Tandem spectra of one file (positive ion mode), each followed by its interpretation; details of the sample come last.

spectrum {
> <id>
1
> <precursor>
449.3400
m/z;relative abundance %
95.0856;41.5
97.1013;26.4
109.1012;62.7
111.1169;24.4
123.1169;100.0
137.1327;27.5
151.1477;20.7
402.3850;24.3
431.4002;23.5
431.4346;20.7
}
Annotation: Ion formula probably C31H45O2+. The call may need more than this one scan. Elutes at 36.0 min.
Annotated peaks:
  95.0856 C7H11+
  97.1013 C7H13+
  109.1012 C8H13+
  111.1169 C8H15+
  123.1169 C9H15+
  137.1327 C10H17+
  151.1477 C11H19+
Chance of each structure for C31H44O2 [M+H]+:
  CC(=CCC1=C(C)C(=O)c2ccccc2C1=O)CCC=C(C)CCCC(C)CCCC(C)C: 0.19
  something else: 0.81

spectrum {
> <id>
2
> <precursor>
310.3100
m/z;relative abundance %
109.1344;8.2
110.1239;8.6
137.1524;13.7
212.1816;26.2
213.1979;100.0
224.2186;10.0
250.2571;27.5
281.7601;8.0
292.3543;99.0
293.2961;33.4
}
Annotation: Ion formula probably C20H40NO+. This scan alone may not settle the call. Some main peaks are unassigned, so the spectrum may be mixed. Elutes at 37.4 min.

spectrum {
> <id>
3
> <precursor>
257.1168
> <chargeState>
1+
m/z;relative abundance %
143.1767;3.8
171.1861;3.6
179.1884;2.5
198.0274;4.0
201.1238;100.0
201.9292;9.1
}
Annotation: Ion formula probably C16H17O3+. This scan alone may not settle the call. Some main peaks are unassigned, so the spectrum may be mixed. Elutes at 37.4 min.

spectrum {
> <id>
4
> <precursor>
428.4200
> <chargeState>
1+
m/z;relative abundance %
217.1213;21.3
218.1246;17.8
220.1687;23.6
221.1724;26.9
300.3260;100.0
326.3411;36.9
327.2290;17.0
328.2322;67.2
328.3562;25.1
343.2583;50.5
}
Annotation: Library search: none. No formula scored well. Elutes at 37.5 min.

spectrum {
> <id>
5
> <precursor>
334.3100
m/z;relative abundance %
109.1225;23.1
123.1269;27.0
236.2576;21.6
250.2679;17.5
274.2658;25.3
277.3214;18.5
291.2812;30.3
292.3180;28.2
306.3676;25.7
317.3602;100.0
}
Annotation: Ion formula probably C22H40NO+. Some main peaks are unassigned, so the spectrum may be mixed. Elutes at 39.0 min.

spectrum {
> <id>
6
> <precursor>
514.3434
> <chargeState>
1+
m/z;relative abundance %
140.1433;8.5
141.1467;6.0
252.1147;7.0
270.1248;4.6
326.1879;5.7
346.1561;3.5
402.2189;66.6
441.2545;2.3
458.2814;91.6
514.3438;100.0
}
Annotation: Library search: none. No formula scored well. Precursor loses C4H8 to 458.2814. Low-mass fragments fit 140.1433 C9H18N+. Elutes at 39.3 min.

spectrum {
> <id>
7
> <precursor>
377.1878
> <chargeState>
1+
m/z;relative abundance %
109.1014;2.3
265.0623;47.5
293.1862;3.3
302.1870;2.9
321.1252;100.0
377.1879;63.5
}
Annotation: Ion formula probably C21H30O4P+. Likely class: Organic phosphoric acids and derivatives. Elutes at 39.6 min.
Annotated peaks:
  265.0623 C13H14O4P+ (C8H16 lost)
  321.1252 C17H22O4P+ (C4H8 lost)
  377.1879 C21H30O4P+ (precursor)
Chance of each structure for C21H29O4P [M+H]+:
  bis(4-tert-butylphenyl) methyl phosphate, COP(=O)(Oc1ccc(C(C)(C)C)cc1)Oc1ccc(C(C)(C)C)cc1: 0.13
  bis(2-tert-butylphenyl) methyl phosphate, COP(=O)(Oc1ccccc1C(C)(C)C)Oc1ccccc1C(C)(C)C: 0.04
  something else: 0.83

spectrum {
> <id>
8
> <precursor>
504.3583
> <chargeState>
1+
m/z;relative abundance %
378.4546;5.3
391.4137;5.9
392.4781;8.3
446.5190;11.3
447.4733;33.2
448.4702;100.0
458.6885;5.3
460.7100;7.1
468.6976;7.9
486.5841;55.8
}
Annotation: Ion formula probably C30H51NO3P+. This ion alone may not settle the call. Some main peaks are unassigned, so the spectrum may be mixed. Elutes at 42.4 min.

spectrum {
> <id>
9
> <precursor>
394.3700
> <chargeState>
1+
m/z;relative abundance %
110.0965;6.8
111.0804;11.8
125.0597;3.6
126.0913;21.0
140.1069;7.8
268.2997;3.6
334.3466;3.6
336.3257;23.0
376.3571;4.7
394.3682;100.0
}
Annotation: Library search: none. Ranked ion formulas (unconfirmed): C25H48NO2+ 0.73. Assuming C25H48NO2+: assigned ions: 376.3571 C25H46NO+, 336.3257 C22H42NO+, 334.3466 C23H44N+, 268.2997 C18H38N+, 140.1069 C8H14NO+, 126.0913 C7H12NO+, 125.0597 C7H9O2+, 111.0804 C7H11O+, 110.0965 C7H12N+. Elutes at 42.9 min.

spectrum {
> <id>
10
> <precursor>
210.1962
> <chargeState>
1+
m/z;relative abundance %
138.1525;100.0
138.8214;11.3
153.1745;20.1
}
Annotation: The ion is C12H24N3+. This scan alone may not settle the call. Some main peaks are unassigned, so the spectrum may be mixed. Elutes at 44.4 min.

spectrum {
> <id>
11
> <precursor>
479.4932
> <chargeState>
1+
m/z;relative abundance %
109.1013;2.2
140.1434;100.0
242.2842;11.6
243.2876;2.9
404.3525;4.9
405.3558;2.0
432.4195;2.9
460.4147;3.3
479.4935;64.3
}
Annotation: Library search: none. Ranked ion formulas (unconfirmed): C31H63N2O+ 0.27. Low-mass fragments fit 140.1434 C9H18N+. Elutes at 45.6 min.

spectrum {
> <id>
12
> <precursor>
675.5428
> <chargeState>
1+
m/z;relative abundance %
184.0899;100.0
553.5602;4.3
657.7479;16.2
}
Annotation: Ion formula probably C37H76N2O6P+. Elutes at 45.7 min.

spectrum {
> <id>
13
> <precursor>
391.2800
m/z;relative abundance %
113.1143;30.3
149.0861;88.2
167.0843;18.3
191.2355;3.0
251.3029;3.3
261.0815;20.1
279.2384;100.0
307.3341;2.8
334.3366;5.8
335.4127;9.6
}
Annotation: Ion formula probably C24H39O4+. This scan alone may not settle the call. Some main peaks are unassigned, so the spectrum may be mixed. Elutes at 46.0 min.

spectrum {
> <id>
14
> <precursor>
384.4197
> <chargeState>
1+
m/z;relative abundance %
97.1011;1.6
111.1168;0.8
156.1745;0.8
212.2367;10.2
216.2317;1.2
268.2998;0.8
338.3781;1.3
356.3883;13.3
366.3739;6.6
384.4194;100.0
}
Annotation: Ion formula probably C25H54NO+. Elutes at 47.6 min.
Annotated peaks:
  97.1011 C7H13+
  111.1168 C8H15+
  156.1745 C10H22N+
  212.2367 C14H30N+ (C11H24O lost)
  216.2317 C13H30NO+ (C12H24 lost)
  268.2998 C18H38N+ (C7H16O lost)
  338.3781 C23H48N+ (C2H6O lost)
  356.3883 C23H50NO+ (C2H4 lost)
  384.4194 C25H54NO+ (precursor)

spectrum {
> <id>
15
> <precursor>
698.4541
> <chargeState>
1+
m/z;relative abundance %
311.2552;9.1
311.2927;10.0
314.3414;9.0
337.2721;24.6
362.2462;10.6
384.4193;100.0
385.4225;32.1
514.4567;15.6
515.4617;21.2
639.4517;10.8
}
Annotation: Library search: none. No formula scored well. Elutes at 48.6 min.

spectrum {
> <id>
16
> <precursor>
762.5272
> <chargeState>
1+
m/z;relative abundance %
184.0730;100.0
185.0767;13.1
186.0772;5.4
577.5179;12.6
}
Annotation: Likely formula C40H76NO10P ([M+H]+, ion C40H77NO10P+). Likely class: Glycerophospholipids. Elutes at 50.6 min.
Annotated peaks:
  184.0730 C5H15NO4P+
  577.5179 C37H69O4+ (C3H8NO6P lost)

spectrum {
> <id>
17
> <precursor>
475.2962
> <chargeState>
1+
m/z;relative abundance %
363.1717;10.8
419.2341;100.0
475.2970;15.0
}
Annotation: [M+H]+ of C28H43O4P, probably bis(2,4-ditert-butylphenyl) hydrogen phosphate, CC(C)(C)c1ccc(OP(=O)(O)Oc2ccc(C(C)(C)C)cc2C(C)(C)C)c(C(C)(C)C)c1. Elutes at 51.0 min.
Annotated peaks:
  363.1717 C20H28O4P+ (C8H16 lost)
  419.2341 C24H36O4P+ (C4H8 lost)
  475.2970 C28H44O4P+ (precursor)
Chance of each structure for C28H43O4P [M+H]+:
  bis(2,4-ditert-butylphenyl) hydrogen phosphate, CC(C)(C)c1ccc(OP(=O)(O)Oc2ccc(C(C)(C)C)cc2C(C)(C)C)c(C(C)(C)C)c1: 0.70
  something else: 0.30

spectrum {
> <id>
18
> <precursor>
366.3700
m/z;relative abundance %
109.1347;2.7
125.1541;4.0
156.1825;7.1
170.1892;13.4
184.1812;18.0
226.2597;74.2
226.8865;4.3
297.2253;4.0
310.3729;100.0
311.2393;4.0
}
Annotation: Ion formula probably C24H48NO+. This scan alone may not settle the call. Some main peaks are unassigned, so the spectrum may be mixed. Elutes at 51.0 min.

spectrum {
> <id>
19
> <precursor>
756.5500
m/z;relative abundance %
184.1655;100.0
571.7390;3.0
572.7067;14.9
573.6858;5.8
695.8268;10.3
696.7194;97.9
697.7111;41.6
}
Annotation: Ion formula probably C42H79NO8P+. Some main peaks are unassigned, so the spectrum may be mixed. Elutes at 53.2 min.

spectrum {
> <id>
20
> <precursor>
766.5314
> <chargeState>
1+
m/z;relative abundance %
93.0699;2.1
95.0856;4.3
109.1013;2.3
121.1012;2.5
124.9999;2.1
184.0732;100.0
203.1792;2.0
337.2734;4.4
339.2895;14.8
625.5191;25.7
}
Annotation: Ion formula probably C43H77NO8P+. This scan alone may not settle the call. Elutes at 54.9 min.
Annotated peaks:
  95.0856 C7H11+
  184.0732 C5H15NO4P+
  337.2734 C21H37O3+
  339.2895 C21H39O3+
  625.5191 C41H69O4+ (C2H8NO4P lost)

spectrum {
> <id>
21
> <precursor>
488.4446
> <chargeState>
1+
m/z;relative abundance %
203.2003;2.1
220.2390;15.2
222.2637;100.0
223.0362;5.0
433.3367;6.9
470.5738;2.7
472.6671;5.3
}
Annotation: The ion is C32H58NO2+. This scan alone may not settle the call. Some main peaks are unassigned, so the spectrum may be mixed. Elutes at 57.6 min.

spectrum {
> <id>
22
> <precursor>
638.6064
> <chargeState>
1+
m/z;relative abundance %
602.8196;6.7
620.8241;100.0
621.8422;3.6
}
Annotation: Ion formula probably C40H80NO4+. Some main peaks are unassigned, so the spectrum may be mixed. Elutes at 58.2 min.

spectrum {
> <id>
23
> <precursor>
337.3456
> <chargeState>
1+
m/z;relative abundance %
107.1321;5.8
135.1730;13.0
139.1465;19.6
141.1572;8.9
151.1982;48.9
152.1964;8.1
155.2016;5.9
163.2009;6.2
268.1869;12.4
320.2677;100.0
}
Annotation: The ion is C23H45O+. This scan alone may not settle the call. Some main peaks are unassigned, so the spectrum may be mixed. Elutes at 59.3 min.

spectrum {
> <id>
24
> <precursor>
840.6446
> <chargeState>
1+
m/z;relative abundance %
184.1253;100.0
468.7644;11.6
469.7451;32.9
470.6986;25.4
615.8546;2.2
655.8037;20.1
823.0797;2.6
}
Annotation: A weak lead: PC 40:3, C48H90NO8P, [M+H]+. Elutes at 61.0 min.

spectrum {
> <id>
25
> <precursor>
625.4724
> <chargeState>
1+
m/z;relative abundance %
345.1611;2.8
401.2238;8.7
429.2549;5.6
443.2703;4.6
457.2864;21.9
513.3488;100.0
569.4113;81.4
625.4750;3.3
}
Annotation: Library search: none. Ranked ion formulas (unconfirmed): C40H66O3P+ 0.09. Precursor loses C4H8 to 569.4113. Elutes at 61.1 min.

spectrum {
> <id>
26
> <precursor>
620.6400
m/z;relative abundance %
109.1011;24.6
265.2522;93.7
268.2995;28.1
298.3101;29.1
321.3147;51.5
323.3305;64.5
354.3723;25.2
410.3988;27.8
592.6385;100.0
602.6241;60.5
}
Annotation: Ion formula probably C42H83O2+. The selected precursor is its M+1 isotope peak. Elutes at 66.6 min.

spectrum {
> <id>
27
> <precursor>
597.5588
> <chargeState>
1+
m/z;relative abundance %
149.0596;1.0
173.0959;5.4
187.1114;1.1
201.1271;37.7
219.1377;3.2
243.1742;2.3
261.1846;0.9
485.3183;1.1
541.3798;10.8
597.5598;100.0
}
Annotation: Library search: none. Ranked ion formulas (unconfirmed): C41H73O2+ 0.74. The first would be C41H72O2 as [M+H]+. Assuming C41H73O2+: peaks explained: 243.1742 C17H23O+, 219.1377 C14H19O2+, 201.1271 C14H17O+, 173.0959 C12H13O+. Elutes at 66.8 min.

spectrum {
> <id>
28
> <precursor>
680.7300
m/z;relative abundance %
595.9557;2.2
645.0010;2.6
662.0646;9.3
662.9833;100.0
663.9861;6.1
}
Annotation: Reads as inorganic or metal-containing ion. Elutes at 68.0 min.

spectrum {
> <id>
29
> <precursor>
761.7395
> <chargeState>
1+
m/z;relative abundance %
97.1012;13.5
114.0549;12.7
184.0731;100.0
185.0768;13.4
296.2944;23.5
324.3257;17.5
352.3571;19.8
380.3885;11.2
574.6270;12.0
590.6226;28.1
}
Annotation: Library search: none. No formula scored well. Low-mass fragments fit 114.0549 C5H8NO2+, 97.1012 C7H13+. Elutes at 68.6 min.

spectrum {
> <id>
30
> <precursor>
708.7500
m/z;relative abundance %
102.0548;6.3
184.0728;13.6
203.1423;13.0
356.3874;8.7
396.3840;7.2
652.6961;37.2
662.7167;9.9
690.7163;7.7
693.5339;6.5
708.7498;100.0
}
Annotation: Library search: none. No formula scored well. Low-mass fragments fit 102.0548 C4H8NO2+. Elutes at 69.6 min.

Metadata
Organism: Homo sapiens
Acquired on: LTQ Orbitrap Velos
Preparation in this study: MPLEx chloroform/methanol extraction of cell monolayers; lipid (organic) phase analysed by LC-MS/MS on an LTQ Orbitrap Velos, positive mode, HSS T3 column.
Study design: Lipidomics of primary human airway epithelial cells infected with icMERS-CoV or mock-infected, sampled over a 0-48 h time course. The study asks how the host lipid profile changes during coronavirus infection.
Time: 36 h
Treatment: mock infection
Material: primary human airway epithelial cells
Method: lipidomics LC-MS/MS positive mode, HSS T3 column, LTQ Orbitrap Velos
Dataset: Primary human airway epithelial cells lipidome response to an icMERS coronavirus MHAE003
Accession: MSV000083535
